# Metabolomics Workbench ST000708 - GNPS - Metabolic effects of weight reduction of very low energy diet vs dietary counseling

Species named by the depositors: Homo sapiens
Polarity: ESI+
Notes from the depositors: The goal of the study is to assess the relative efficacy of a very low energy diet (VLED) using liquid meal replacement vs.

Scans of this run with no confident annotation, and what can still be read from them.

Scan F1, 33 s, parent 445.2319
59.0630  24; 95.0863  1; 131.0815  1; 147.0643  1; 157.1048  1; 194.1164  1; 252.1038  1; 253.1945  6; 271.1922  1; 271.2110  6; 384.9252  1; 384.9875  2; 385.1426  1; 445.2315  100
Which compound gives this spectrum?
Ion formula C24H33N2O6+; adduct and structure open. This ion alone may not settle the call.

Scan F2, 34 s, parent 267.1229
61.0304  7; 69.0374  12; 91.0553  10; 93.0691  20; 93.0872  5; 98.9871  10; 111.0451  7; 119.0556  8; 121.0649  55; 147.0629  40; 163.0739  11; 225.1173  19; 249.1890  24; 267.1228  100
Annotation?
Tentative composition C14H19O5+. This scan alone may not settle the call.

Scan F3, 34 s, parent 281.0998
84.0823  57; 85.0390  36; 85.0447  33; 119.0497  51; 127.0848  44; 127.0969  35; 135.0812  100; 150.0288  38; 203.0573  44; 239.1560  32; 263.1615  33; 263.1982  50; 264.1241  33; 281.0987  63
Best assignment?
Small ions: 150.0288 C6H4N3O2+, 127.0969 C5H11N4+, 85.0390 C3H5N2O+. No formula scored well. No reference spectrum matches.

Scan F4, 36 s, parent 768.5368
376.2597  100 = C21H34N3O3+; 393.2867  51; 751.5117  10 = C42H67N6O6+; 768.5345  23 = C42H70N7O6+ precursor
What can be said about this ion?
Likely formula C21H33N3O3 ([2M+NH4]+, ion C42H70N7O6+). This ion alone may not settle the call.

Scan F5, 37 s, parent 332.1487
77.0388  2; 105.0338  11 = C7H5O+ benzoyl; 149.0592  100 = C9H9O2+ (piece *CCOC(=O)c1ccccc1); 315.1222  14 = C18H19O5+; 332.1488  7 = C18H22NO5+ precursor
Identity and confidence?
[M+NH4]+ of C18H18O5, probably Diethylene glycol dibenzoate, O=C(OCCOCCOC(=O)c1ccccc1)c1ccccc1. Likely class: Benzene and substituted derivatives.
Structure candidates for C18H18O5 [M+NH4]+, most likely first: 87% Diethylene glycol dibenzoate, O=C(OCCOCCOC(=O)c1ccccc1)c1ccccc1; 13% something else

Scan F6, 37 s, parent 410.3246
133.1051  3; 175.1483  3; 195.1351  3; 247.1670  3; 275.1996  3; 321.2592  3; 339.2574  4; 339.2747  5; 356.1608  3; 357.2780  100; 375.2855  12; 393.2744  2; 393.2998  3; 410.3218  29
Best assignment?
Tentative formulas, best first: C24H44NO4+ (score 0.42, explains 37%). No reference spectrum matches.

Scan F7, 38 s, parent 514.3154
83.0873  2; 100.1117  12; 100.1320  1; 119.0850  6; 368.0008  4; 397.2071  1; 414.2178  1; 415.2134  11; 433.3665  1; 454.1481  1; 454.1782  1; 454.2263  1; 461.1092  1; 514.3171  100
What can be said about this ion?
Small ions: 119.0850 C9H11+, 100.1117 C6H14N+. Tentative formulas, best first: C30H44NO6+ (score 0.44, explains 52%). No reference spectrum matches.

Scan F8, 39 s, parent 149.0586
50.0215  2; 51.0273  6; 65.0409  8; 77.0401  48; 93.0339  7 = C6H5O+; 105.0336  66 = C7H5O+; 121.0249  2; 121.0351  2; 121.1019  2; 132.0627  2; 149.0590  100 = C9H9O2+ precursor
Annotation?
Tentative composition C9H9O2+. May be an in-source fragment.

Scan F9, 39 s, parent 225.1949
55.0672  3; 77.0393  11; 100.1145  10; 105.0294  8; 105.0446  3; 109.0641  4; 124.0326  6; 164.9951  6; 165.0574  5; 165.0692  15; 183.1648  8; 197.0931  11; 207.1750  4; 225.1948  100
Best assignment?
Tentative composition C13H25N2O+.

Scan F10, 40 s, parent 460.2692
107.0853  2; 111.0422  1; 117.0944  1; 119.0856  31 = C9H11+; 129.0547  1; 135.0804  8 = C9H11O+; 147.0675  1; 149.1364  1; 281.1398  9 = C18H19NO2+•; 295.1138  1; 363.3209  1; 397.2119  1; 415.2119  51 = C24H31O6+; 460.2699  100 = C26H38NO6+ precursor
Annotation?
Tentative composition C26H38NO6+.

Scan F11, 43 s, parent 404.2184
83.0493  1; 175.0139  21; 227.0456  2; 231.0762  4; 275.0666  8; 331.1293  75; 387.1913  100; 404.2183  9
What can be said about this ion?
Likely metal adduct ion.

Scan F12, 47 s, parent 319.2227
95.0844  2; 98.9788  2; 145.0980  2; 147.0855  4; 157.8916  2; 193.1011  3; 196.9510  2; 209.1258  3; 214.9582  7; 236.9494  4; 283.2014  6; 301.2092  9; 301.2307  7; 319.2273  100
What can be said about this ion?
Losses from the precursor: 2 H2O to 283.2014. No formula scored well. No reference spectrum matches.

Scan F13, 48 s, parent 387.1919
83.0510  2; 105.0699  2; 175.0148  39; 227.0468  3; 231.0760  6 = C12H11N2O3+; 275.0665  10 = C13H11N2O5+; 313.1257  1; 314.1214  3; 327.0777  4; 331.1295  100 = C17H19N2O5+; 370.1872  4; 387.1926  90 = C21H27N2O5+ precursor
What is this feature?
Tentative composition C21H27N2O5+. This scan alone may not settle the call.

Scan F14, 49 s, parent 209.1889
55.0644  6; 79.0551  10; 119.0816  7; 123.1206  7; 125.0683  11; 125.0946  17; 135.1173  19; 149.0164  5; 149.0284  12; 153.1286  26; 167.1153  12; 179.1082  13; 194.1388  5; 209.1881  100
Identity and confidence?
Tentative composition C14H25O+.

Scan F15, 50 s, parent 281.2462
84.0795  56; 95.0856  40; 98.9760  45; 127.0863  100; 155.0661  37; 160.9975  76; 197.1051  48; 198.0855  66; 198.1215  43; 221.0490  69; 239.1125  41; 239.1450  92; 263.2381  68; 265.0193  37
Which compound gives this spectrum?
Small ions: 95.0856 C7H11+. No formula scored well. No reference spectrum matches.

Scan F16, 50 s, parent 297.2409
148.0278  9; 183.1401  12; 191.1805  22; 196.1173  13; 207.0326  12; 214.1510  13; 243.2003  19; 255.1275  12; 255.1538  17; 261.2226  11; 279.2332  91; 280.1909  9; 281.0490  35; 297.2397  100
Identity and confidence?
No formula scored well. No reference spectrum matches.

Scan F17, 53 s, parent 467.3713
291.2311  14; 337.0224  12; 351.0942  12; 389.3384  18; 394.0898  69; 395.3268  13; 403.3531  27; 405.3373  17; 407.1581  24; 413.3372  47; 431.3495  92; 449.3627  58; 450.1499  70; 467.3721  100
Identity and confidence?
Tentative composition C28H51O5+. This scan alone may not settle the call.

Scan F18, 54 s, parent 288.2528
70.0645  4 = C4H8N+; 88.0749  10 = C4H10NO+; 106.0863  22 = C4H12NO2+; 135.1201  3; 153.1325  6; 187.0241  5; 227.2011  24 = C14H27O2+; 235.2254  4; 253.2169  19 = C16H29O2+; 270.2597  5; 271.1706  6; 271.2236  9; 271.2618  3; 288.2519  100 = C16H34NO3+ precursor
Which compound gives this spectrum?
[M+H]+ of C16H33NO3; a weak lead is Lauryl diethanolamide, CCCCCCCCCCCC(=O)N(CCO)CCO or something close to it.
Structure candidates for C16H33NO3 [M+H]+, most likely first: 58% Lauryl diethanolamide, CCCCCCCCCCCC(=O)N(CCO)CCO; 42% something else

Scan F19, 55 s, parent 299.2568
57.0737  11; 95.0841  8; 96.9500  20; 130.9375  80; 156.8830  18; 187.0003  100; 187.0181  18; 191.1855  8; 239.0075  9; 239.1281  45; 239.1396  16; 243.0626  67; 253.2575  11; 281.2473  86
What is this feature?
Likely formula C18H34O3 ([M+H]+, ion C18H35O3+). Much of the strong signal is not assigned to this ion.

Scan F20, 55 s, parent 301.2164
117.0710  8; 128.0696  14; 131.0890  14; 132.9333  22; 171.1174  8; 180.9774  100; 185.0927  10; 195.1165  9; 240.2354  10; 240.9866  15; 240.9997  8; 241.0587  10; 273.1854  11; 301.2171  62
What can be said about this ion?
Ion formula C20H29O2+; adduct and structure open. This scan alone may not settle the call. Much of the strong signal is not assigned to this ion.

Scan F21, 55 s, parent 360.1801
77.0398  2; 105.0337  23 = C7H5O+; 163.0748  100 = C10H11O2+; 343.1548  21 = C20H23O5+; 360.1829  6 = C20H26NO5+ precursor
Which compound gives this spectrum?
[M+NH4]+ of C20H22O5; a weak lead is Di(propylene glycol) dibenzoate, CC(COCC(C)OC(=O)c1ccccc1)OC(=O)c1ccccc1 or something close to it.
Structure candidates for C20H22O5 [M+NH4]+, most likely first: 40% Di(propylene glycol) dibenzoate, CC(COCC(C)OC(=O)c1ccccc1)OC(=O)c1ccccc1; 8% 3-(3-benzoyloxypropoxy)propyl benzoate, O=C(OCCCOCCCOC(=O)c1ccccc1)c1ccccc1; 4% 2-(2-benzoyloxypropoxy)propyl benzoate, CC(COC(=O)c1ccccc1)OCC(C)OC(=O)c1ccccc1; 3% 2-(1-benzoyloxypropan-2-yloxy)propyl benzoate, CC(COC(=O)c1ccccc1)OC(C)COC(=O)c1ccccc1; 45% something else

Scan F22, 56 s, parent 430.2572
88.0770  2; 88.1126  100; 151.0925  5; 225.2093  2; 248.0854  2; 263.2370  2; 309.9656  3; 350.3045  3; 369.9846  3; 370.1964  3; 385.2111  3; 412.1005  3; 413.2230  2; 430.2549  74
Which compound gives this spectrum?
Small ions: 88.1126 C5H14N+. Tentative formulas, best first: C25H36NO5+ (score 0.44, explains 42%). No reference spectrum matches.

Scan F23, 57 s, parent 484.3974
205.1877  6; 279.2261  5; 305.2452  5; 389.3249  6 = C22H45O5+; 389.3433  9; 395.3329  8; 403.3526  60; 413.3427  43 = C28H45O2+; 421.3705  7; 431.3546  100; 449.3607  72 = C28H49O4+; 467.3718  75 = C28H51O5+; 467.4113  4; 484.4009  22 = C28H54NO5+ precursor
Which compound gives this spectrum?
Tentative composition C28H54NO5+. This ion alone may not settle the call.

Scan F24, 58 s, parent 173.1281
54.9406  6; 71.9408  8; 86.0594  6 = C4H8NO+; 89.0351  44 = C2H5N2O2+; 109.1037  6; 111.0451  5; 113.9510  28; 115.0749  9 = C6H11O2+; 127.0711  14; 131.0810  100 = C5H11N2O2+; 154.9774  19; 155.0792  9; 156.0646  6; 173.1286  88 = C8H17N2O2+ precursor
What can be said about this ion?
Tentative composition C8H17N2O2+.
Structure candidates for C8H16N2O2 [M+H]+, most likely first: 38% N,N'-di(propan-2-yl)oxamide, CC(C)NC(=O)C(=O)NC(C)C; 62% something else

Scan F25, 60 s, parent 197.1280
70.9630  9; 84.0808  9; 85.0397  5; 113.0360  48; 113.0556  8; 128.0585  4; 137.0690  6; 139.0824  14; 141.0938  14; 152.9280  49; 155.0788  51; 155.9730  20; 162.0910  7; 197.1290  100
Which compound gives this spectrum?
Tentative composition C10H17N2O2+. This scan alone may not settle the call.

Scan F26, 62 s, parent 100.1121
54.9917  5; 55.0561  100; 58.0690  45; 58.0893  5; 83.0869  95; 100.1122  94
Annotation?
Ion formula C6H14N+; adduct and structure open. This scan alone may not settle the call.

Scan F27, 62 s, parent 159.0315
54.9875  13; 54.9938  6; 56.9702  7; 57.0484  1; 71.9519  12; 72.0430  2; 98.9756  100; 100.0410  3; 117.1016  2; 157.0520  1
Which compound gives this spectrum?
Likely inorganic or metal-containing ion.

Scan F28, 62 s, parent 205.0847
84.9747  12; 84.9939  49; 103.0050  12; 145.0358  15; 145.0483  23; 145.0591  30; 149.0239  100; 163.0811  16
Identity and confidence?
Tentatively Monobutyl phthalate, CCCCOC(=O)c1ccccc1C(=O)O (C12H14O4, [M+H-H2O]+).

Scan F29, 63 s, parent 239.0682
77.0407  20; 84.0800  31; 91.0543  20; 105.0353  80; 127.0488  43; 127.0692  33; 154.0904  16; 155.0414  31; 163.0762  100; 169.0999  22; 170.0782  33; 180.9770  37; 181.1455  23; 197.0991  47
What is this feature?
Small ions: 91.0543 C7H7+, 84.0800 C5H10N+. No formula scored well. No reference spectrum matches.
